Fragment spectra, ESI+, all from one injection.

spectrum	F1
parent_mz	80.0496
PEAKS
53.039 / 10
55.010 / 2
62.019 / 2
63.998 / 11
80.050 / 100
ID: Tentative composition C5H6N+. Observed at 6.0 min. Collision energy 35.

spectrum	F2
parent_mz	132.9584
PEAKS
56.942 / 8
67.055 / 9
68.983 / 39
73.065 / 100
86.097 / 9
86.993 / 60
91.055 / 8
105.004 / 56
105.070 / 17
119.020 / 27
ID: No annotation. Observed at 6.1 min. Collision energy 35.

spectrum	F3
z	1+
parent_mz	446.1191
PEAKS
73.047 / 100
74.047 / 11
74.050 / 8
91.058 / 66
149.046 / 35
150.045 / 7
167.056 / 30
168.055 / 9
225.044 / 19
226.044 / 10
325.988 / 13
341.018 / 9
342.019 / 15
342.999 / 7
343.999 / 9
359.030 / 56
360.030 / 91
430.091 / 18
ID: Likely siloxane background ion. Confidence 0.95. Observed at 6.1 min. Collision energy 35.

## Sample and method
Organism: Vibrio cholerae
Acquired on: Thermo Fusion Orbitrap
Sample metadata: genotype: wild type; material: bacterial cells; method: rp pos; strain: N16961 background; sample source: Bacterial origin
Project: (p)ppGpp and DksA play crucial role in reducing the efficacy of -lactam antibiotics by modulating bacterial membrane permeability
